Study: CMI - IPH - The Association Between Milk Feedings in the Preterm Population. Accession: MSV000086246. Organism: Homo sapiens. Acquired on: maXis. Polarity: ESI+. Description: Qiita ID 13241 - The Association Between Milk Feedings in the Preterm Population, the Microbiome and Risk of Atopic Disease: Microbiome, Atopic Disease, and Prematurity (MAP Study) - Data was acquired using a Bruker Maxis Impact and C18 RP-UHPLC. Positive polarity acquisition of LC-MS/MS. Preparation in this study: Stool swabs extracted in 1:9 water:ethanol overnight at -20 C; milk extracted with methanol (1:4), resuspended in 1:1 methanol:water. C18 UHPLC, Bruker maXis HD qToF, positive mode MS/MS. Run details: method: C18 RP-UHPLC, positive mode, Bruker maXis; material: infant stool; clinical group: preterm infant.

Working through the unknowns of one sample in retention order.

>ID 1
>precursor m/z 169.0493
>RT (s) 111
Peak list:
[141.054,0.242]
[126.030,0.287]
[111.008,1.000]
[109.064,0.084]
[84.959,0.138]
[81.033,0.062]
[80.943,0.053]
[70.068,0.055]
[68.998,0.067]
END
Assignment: Tentatively 2,6-Dimethoxyquinone, COC1=CC(=O)C=C(OC)C1=O (C8H8O4, [M+H]+). Confidence 0.59.
Annotated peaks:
68.998 C3HO2+
81.033 C5H5O+ loss of C3H4O3
111.008 C5H3O3+ loss of C3H6O
126.030 C6H6O3+•
141.054 C7H9O3+ loss of CO
Candidates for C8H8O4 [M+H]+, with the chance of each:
59% 2,6-Dimethoxyquinone, COC1=CC(=O)C=C(OC)C1=O
14% 2,5-Dimethoxy-1,4-benzoquinone, COC1=CC(=O)C(OC)=CC1=O
5% 4,5-dimethoxycyclohexa-3,5-diene-1,2-dione, COC1=CC(=O)C(=O)C=C1OC
4% 3,5-dimethoxycyclohexa-3,5-diene-1,2-dione, COC1=CC(=O)C(=O)C(OC)=C1
18% something else

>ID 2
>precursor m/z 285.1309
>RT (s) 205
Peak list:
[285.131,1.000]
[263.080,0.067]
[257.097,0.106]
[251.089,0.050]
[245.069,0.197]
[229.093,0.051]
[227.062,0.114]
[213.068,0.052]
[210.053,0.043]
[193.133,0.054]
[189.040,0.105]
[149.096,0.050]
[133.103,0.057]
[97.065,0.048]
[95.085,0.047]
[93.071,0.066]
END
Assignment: Fragments with one fitting formula: 95.085 C7H11+, 93.071 C7H9+.

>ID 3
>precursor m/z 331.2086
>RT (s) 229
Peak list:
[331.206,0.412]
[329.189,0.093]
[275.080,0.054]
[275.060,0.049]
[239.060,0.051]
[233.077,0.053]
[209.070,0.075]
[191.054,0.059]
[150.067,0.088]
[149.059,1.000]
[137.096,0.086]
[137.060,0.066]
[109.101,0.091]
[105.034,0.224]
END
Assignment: Fragments with one fitting formula: 109.101 C8H13+. Formula candidates: C15H32NaO6+, score 0.12.

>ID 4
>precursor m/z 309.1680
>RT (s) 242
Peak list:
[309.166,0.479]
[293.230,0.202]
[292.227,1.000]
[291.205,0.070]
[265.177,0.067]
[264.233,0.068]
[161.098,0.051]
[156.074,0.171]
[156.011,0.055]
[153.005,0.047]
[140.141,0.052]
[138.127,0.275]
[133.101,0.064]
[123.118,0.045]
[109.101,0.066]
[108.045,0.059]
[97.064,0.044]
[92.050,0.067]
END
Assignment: Fragments with one fitting formula: 133.101 C10H13+, 109.101 C8H13+, 108.045 C6H6NO+, 92.050 C6H6N+.

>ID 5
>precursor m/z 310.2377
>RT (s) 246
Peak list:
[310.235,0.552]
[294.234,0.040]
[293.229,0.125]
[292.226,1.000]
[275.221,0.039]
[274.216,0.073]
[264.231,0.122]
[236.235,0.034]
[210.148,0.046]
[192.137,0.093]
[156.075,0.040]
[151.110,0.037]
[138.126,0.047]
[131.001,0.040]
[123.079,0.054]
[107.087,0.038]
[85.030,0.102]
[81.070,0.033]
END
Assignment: Losses from the precursor: H2O to 292.226. Formula candidates: C18H32NO3+, score 0.96. Top candidate: [M+H]+ of C18H31NO3. Assuming C18H32NO3+: peaks explained: 292.226 C18H30NO2+, 274.216 C18H28NO+, 264.231 C17H30NO+, 210.148 C12H20NO2+.

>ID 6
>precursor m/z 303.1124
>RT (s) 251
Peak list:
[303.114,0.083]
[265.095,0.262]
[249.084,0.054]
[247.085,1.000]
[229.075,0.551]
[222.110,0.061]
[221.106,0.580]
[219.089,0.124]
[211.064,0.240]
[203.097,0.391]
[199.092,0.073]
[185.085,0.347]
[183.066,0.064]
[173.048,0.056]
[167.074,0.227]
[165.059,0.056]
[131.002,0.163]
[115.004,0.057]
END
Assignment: Reads as metal adduct ion. Confidence 0.59.

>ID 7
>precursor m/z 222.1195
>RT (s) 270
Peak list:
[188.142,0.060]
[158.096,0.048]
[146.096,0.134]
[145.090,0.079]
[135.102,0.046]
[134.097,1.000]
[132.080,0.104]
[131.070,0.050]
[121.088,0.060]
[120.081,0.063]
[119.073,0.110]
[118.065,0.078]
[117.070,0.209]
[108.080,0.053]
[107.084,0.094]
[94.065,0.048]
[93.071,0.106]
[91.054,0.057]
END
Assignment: Fragments with one fitting formula: 146.096 C10H12N+, 108.080 C7H10N+.

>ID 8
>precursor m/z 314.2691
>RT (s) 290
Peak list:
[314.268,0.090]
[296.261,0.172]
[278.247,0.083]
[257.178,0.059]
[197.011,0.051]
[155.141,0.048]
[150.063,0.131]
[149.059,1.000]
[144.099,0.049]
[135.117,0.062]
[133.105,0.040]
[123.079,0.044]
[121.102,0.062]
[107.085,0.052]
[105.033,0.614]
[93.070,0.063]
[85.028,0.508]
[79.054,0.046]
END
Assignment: The ion is C18H36NO3+. Confidence 1.00.
Annotated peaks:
79.054 C6H7+
85.028 C4H5O2+
93.070 C7H9+
105.033 C7H5O+
107.085 C8H11+
121.102 C9H13+
135.117 C10H15+
278.247 C18H32NO+ loss of 2 H2O
296.261 C18H34NO2+ loss of H2O
314.268 precursor

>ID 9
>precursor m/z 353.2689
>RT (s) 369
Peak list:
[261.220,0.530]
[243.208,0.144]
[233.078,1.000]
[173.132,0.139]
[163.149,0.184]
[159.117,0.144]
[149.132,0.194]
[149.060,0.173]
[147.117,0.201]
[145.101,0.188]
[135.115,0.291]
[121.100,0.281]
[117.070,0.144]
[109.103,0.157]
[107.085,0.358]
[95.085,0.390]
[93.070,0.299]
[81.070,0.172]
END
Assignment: The ion is C21H37O4+. Class: Fatty Acyls. Confidence 1.00.
Annotated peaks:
81.070 C6H9+
93.070 C7H9+
95.085 C7H11+
107.085 C8H11+
117.070 C9H9+
145.101 C11H13+
147.117 C11H15+
149.060 C9H9O2+
149.132 C11H17+
159.117 C12H15+
163.149 C12H19+
173.132 C13H17+
261.220 C18H29O+ loss of C3H8O3

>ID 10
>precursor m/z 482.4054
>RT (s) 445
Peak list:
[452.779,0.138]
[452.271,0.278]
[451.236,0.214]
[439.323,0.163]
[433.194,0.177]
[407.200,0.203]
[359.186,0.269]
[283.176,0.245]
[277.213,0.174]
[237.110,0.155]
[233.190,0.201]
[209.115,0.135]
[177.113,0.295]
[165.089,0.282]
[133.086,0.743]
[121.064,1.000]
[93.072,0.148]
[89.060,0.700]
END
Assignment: Best ion formula, uncertain: C25H56NO7+. The call may need more than this one scan. Confidence 0.77.
Annotated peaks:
121.064 C8H9O+
233.190 C16H25O+
283.176 C12H27O7+
Candidates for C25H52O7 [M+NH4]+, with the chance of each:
18% CCCCCCCCCCCCCOCCOCCOCCOCCOCCOCCO
4% CCCCCCCCCCCC(C)OCCOCCOCCOCCOCCOCCO (in silico)
78% something else

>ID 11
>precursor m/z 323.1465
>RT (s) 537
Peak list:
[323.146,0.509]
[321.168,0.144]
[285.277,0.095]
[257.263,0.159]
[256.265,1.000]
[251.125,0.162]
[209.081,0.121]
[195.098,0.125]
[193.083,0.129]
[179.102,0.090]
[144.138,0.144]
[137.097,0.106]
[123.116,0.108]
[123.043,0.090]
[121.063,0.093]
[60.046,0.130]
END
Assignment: Best ion formula, uncertain: C15H24NaO6+. The call may need more than this one scan. Some main peaks are unassigned, so the spectrum may be mixed.
